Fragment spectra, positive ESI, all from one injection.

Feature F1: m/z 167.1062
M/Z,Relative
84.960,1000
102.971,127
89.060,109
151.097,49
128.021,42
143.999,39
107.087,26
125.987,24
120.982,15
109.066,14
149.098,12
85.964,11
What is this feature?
Ion formula probably C10H15O2+. May be an in-source fragment. Some main peaks are unassigned, so the spectrum may be mixed. Retention time: 5.6 min.

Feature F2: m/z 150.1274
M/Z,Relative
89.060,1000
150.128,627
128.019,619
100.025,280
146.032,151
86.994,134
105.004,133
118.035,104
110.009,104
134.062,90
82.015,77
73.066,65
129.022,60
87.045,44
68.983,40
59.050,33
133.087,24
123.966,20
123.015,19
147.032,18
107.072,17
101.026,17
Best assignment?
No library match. No confident formula. Retention time: 5.6 min.

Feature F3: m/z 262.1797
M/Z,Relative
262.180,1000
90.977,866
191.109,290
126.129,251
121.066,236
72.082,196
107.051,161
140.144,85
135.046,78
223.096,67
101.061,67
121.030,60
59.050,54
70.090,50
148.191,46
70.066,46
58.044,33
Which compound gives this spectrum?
Ion formula probably C16H24NO2+. Retention time: 5.6 min.

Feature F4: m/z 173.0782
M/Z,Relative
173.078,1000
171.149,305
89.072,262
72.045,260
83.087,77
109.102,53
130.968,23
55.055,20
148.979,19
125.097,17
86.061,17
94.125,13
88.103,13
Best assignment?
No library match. No confident formula. Retention time: 5.6 min.

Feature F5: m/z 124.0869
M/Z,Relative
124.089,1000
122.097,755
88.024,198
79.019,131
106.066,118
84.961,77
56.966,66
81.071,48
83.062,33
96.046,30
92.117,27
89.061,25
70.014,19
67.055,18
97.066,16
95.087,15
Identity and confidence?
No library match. No confident formula. Low-mass fragments fit 81.071 C6H9+. Retention time: 5.6 min.

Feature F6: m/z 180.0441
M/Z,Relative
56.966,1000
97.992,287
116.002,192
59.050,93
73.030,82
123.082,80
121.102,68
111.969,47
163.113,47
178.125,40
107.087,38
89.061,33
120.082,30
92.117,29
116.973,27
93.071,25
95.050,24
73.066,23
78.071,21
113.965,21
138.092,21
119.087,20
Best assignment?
Likely calcium adduct ion: CaC6H10N3O+. Retention time: 5.6 min.

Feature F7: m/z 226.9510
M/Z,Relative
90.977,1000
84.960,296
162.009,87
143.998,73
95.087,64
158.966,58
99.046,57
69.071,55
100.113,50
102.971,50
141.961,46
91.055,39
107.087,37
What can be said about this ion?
Reads as inorganic or metal-containing ion. Retention time: 5.6 min.

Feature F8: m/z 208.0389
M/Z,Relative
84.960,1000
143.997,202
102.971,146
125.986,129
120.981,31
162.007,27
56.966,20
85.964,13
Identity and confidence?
Likely calcium adduct ion: CaC7H10N3O2+. Retention time: 5.6 min.

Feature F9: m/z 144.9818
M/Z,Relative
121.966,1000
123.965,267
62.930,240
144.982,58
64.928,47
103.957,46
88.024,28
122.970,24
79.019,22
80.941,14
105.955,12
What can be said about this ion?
Reads as inorganic or metal-containing ion. Retention time: 5.6 min.

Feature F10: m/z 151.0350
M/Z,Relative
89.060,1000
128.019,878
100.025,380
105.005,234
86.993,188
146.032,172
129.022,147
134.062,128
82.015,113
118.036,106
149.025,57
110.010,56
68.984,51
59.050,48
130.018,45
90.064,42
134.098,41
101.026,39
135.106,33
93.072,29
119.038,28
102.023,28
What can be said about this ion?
Likely magnesium adduct ion: MgC5H7N2O2+. A better scan would help confirm this. Retention time: 5.6 min.

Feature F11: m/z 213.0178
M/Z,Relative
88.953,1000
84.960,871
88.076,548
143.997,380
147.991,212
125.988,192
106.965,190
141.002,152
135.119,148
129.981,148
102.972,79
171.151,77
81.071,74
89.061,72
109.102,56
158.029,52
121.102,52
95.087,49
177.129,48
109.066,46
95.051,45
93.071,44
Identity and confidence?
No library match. No confident formula. Low-mass fragments fit 89.061 C4H9O2+. Retention time: 5.6 min.

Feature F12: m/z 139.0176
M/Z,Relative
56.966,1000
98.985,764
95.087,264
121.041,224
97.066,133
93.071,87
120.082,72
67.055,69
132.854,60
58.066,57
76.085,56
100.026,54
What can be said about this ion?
Likely calcium adduct ion: CaC4H7N2O+. A better scan would help confirm this. Retention time: 5.6 min.

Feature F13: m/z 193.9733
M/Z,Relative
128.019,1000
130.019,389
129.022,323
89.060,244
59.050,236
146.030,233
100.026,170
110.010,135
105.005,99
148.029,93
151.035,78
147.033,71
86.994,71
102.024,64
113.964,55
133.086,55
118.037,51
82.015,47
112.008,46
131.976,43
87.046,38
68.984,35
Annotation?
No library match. No confident formula. Retention time: 5.7 min.

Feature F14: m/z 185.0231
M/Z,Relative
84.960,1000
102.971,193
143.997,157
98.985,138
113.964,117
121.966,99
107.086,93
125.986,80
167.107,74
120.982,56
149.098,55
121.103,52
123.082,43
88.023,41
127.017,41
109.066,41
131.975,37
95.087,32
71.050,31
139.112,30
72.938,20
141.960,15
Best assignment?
Likely calcium adduct ion: CaC6H8N3Na+. Retention time: 5.7 min.

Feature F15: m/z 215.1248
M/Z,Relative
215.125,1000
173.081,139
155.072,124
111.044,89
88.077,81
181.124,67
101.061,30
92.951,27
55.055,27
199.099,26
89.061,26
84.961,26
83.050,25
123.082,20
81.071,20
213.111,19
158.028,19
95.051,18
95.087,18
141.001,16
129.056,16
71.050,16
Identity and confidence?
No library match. No confident formula. Low-mass fragments fit 89.061 C4H9O2+. Retention time: 5.7 min.

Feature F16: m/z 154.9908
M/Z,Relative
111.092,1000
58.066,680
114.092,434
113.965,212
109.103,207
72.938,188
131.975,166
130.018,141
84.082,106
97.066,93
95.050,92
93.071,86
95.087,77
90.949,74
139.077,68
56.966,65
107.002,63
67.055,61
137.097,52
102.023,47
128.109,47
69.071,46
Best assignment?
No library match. No confident formula. Retention time: 5.7 min.

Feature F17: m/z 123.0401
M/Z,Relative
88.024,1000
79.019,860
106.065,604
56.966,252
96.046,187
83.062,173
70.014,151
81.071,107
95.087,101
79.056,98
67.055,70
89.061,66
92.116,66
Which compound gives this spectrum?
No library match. No confident formula. Retention time: 5.7 min.

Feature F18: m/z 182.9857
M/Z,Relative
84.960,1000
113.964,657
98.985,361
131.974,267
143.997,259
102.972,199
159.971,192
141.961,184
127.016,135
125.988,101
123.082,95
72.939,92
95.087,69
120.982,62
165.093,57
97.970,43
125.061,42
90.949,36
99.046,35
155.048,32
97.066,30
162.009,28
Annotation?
Reads as inorganic or metal-containing ion. A better scan would help confirm this. Retention time: 5.7 min.

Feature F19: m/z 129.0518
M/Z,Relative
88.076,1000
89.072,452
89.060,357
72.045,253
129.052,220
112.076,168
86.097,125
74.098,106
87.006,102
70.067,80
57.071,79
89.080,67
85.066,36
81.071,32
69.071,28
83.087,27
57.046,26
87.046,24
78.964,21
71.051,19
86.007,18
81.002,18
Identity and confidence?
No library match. No confident formula. Precursor loses C3H6 to 87.006. Low-mass fragments fit 89.060 C4H9O2+, 57.071 C4H9+. Retention time: 5.7 min.

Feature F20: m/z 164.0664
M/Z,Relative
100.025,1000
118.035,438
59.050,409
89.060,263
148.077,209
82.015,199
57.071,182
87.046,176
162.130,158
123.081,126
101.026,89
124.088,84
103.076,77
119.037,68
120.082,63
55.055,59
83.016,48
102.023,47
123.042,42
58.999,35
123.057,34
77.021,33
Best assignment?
Likely magnesium adduct ion: MgC6H10N3O+. A better scan would help confirm this. Retention time: 5.7 min.

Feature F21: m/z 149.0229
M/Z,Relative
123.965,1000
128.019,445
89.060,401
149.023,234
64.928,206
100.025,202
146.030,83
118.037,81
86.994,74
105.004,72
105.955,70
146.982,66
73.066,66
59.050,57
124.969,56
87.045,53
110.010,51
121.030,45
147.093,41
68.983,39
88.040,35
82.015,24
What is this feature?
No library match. No confident formula. Retention time: 5.8 min.

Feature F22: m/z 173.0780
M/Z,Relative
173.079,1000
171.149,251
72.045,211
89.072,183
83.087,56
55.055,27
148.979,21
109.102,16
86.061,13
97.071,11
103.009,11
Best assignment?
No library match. No confident formula. Retention time: 5.8 min.

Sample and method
Species named by the depositors: Law enforcement seizures, Powder
Material: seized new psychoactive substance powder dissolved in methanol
Extract: methanol
Data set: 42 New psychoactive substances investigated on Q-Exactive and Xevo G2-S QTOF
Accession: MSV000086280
